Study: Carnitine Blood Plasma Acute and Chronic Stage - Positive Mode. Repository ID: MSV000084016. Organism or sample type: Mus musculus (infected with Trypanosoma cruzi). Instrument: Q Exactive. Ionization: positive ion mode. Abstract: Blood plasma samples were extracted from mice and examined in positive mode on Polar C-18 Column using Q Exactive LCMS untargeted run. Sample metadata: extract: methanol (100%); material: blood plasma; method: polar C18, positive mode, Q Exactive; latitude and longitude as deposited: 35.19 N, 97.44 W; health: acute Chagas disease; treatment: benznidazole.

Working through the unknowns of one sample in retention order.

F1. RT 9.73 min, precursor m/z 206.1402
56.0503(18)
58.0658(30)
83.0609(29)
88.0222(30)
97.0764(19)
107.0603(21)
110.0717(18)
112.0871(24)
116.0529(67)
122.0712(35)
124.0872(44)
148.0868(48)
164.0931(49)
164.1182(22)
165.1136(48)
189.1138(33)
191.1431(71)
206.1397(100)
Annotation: Ion formula probably C10H16N5+.
Peak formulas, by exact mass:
- m/z 206.1397 precursor
- m/z 189.1138 C10H13N4+
- m/z 165.1136 C8H13N4+
- m/z 164.1182 C9H14N3+
- m/z 164.0931 C7H10N5+
- m/z 148.0868 C8H10N3+
- m/z 124.0872 C6H10N3+
- m/z 122.0712 C6H8N3+
- m/z 112.0871 C5H10N3+
- m/z 110.0717 C5H8N3+
- m/z 107.0603 C6H7N2+
- m/z 97.0764 C5H9N2+
- m/z 83.0609 C4H7N2+
- m/z 58.0658 C3H8N+
- m/z 56.0503 C3H6N+

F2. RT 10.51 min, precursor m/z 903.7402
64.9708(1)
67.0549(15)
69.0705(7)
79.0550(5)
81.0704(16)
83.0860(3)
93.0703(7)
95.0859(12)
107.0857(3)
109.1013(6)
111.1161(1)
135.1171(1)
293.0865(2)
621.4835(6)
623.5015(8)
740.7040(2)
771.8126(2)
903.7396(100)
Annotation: Likely formula C57H100O6 ([M+Na]+, ion C57H100NaO6+). Class: Glycerolipids.
Peak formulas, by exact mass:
- m/z 903.7396 precursor
- m/z 623.5015 C39H68NaO4+
- m/z 135.1171 C10H15+
- m/z 109.1013 C8H13+
- m/z 107.0857 C8H11+
- m/z 95.0859 C7H11+
- m/z 93.0703 C7H9+
- m/z 83.0860 C6H11+
- m/z 81.0704 C6H9+
- m/z 79.0550 C6H7+
- m/z 69.0705 C5H9+
- m/z 67.0549 C5H7+

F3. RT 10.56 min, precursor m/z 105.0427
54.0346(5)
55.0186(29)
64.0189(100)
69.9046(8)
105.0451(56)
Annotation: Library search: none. No formula scored well.

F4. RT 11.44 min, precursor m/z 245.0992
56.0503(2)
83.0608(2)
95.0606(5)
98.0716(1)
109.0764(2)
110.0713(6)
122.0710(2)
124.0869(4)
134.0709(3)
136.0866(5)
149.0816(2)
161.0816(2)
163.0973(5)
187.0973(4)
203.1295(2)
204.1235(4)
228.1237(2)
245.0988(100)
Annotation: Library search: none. No formula scored well. Low-mass fragments fit 136.0866 C7H10N3+, 124.0869 C6H10N3+, 122.0710 C6H8N3+, 110.0713 C5H8N3+, 95.0606 C5H7N2+.

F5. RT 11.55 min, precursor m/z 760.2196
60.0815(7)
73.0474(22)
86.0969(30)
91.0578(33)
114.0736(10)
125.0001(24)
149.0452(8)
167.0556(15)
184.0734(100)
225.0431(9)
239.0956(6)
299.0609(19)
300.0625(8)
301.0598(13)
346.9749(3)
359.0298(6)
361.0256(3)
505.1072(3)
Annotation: Likely siloxane background ion. This scan alone may not settle the call.

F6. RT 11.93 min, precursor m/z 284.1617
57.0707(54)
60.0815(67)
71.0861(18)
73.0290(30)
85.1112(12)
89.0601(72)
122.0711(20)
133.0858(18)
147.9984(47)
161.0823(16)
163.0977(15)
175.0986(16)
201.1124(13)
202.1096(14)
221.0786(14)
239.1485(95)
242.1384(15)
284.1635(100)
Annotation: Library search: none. No formula scored well. Low-mass fragments fit 122.0711 C6H8N3+, 89.0601 C4H9O2+, 73.0290 C3H5O2+, 71.0861 C5H11+, 60.0815 C3H10N+, 57.0707 C4H9+.

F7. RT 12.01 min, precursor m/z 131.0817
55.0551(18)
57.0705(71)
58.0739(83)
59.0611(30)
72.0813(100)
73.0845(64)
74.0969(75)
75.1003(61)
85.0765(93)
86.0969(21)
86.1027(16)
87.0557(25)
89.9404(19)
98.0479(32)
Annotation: Likely formula C5H10N2O2 ([M+H]+, ion C5H11N2O2+).
Peak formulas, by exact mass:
- m/z 87.0557 C3H7N2O+
- m/z 85.0765 C4H9N2+
- m/z 72.0813 C4H10N+
- m/z 59.0611 C2H7N2+
- m/z 57.0705 C4H9+
- m/z 55.0551 C4H7+

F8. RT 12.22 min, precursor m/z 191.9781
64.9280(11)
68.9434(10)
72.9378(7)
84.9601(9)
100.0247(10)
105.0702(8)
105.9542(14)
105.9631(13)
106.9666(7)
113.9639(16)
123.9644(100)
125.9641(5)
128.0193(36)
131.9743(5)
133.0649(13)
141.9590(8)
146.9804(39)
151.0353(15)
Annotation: Likely inorganic or metal-containing ion.
